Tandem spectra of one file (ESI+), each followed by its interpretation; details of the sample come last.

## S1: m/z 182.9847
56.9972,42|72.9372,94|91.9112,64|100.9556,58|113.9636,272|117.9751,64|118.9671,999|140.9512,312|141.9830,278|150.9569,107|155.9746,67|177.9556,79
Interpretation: Reads as inorganic or metal-containing ion. Confidence 0.80. It comes off at 372 s.

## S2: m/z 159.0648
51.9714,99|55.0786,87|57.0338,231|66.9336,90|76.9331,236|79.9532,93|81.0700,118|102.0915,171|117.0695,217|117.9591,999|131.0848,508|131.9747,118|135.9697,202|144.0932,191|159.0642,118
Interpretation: Reads as inorganic or metal-containing ion. This scan alone may not settle the call. Confidence 0.78. It comes off at 374 s.

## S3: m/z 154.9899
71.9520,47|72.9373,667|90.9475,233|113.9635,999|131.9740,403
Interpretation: Reads as inorganic or metal-containing ion. Confidence 0.80. It comes off at 374 s.

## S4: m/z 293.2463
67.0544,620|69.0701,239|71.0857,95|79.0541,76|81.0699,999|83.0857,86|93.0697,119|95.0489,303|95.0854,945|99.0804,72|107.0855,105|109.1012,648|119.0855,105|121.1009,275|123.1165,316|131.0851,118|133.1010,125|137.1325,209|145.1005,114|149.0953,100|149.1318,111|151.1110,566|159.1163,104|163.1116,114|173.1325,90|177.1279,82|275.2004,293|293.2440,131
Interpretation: A weak lead: FA 18:3 methyl ester, C19H32O2, [M+H]+. Confidence 0.82. It comes off at 375 s.
Peak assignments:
- 67.0544 = C5H7+
- 69.0701 = C5H9+
- 71.0857 = C5H11+
- 79.0541 = C6H7+
- 81.0699 = C6H9+
- 83.0857 = C6H11+
- 93.0697 = C7H9+
- 95.0489 = C6H7O+ (C13H26O lost)
- 95.0854 = C7H11+ (C12H22O2 lost)
- 99.0804 = C6H11O+ (C13H22O lost)
- 107.0855 = C8H11+ (C11H22O2 lost)
- 109.1012 = C8H13+ (C11H20O2 lost)
- 119.0855 = C9H11+ (C10H22O2 lost)
- 121.1009 = C9H13+ (C10H20O2 lost)
- 123.1165 = C9H15+ (C10H18O2 lost)
- 131.0851 = C10H11+ (C9H22O2 lost)
- 133.1010 = C10H13+ (C9H20O2 lost)
- 137.1325 = C10H17+ (C9H16O2 lost)
- 145.1005 = C11H13+ (C8H20O2 lost)
- 149.0953 = C10H13O+ (C9H20O lost)
- 149.1318 = C11H17+ (C8H16O2 lost)
- 151.1110 = C10H15O+ (C9H18O lost)
- 159.1163 = C12H15+ (C7H18O2 lost)
- 163.1116 = C11H15O+ (C8H18O lost)
- 177.1279 = C12H17O+ (C7H16O lost)
- 293.2440 = precursor

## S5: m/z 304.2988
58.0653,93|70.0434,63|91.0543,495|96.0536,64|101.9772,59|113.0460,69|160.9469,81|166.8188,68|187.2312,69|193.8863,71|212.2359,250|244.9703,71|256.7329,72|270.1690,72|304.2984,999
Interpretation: Ion formula C21H38N+; adduct and structure open. It comes off at 377 s.

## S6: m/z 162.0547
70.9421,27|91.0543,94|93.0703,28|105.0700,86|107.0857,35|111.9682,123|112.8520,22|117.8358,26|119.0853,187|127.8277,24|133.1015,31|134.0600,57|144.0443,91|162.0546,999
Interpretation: Likely formula C9H7NO2 ([M+H]+, ion C9H8NO2+). It comes off at 377 s.

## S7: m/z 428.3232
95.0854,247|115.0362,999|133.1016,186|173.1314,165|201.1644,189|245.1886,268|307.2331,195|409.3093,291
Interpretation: Best ion formula, uncertain: C28H43O3+. What was isolated is the M+1 isotope of that ion. Confidence 0.76. It comes off at 379 s.

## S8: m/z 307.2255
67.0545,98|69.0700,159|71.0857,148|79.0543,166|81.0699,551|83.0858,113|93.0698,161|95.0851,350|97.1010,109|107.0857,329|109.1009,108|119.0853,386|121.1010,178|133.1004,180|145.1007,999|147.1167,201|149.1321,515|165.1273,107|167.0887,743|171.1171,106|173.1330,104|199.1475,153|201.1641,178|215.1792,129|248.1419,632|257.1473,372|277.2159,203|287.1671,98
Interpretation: Likely formula C19H30O3 ([M+H]+, ion C19H31O3+). Confidence 0.71. It comes off at 383 s.
Possible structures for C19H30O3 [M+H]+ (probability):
- Oxandrolone, CC12COC(=O)CC1CCC1C2CCC2(C)C1CCC2(C)O (0.11)
- CC12CCC(O)CC1CCC1C2CCC2(C)C(O)C(=O)CC12 (0.11)
- CC(=O)OC1CCC2(C)C(CCC3C(C=O)C(C)CCC32)C1 (0.07)
- CC12CCC(=O)OC1CCC1C2CCC2(C)C1CCC2(C)O (0.05)
- 3beta-Hydroxy-homo-17a-oxa-5alpha-androstan-17-one, CC12CCC3C(CCC4CC(O)CCC43C)C1CCC(=O)O2 (0.04)
- none of these (0.62)
Peak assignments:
- 67.0545 = C5H7+
- 69.0700 = C5H9+
- 71.0857 = C5H11+
- 79.0543 = C6H7+
- 81.0699 = C6H9+
- 83.0858 = C6H11+
- 93.0698 = C7H9+
- 95.0851 = C7H11+
- 97.1010 = C7H13+
- 107.0857 = C8H11+
- 109.1009 = C8H13+ (C11H18O3 lost)
- 119.0853 = C9H11+ (C10H20O3 lost)
- 121.1010 = C9H13+ (C10H18O3 lost)
- 133.1004 = C10H13+ (C9H18O3 lost)
- 145.1007 = C11H13+ (C8H18O3 lost)
- 147.1167 = C11H15+ (C8H16O3 lost)
- 149.1321 = C11H17+ (C8H14O3 lost)
- 165.1273 = C11H17O+ (C8H14O2 lost)
- 173.1330 = C13H17+ (C6H14O3 lost)
- 201.1641 = C15H21+ (C4H10O3 lost)
- 215.1792 = C16H23+ (C3H8O3 lost)
- 277.2159 = C18H29O2+ (CH2O lost)

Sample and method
Organism: Mus musculus
MS platform: Q Exactive
Treatment: MV
Extract: methanol-water (1:1)
Latitude and longitude as deposited: 42.06 N, 87.67 W
Sleep: ad libitum
Material: stool
Strain: C57BL/6N
Method: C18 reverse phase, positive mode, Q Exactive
Time: pre sleep deprivation
Data set: ONR Primary - Stool
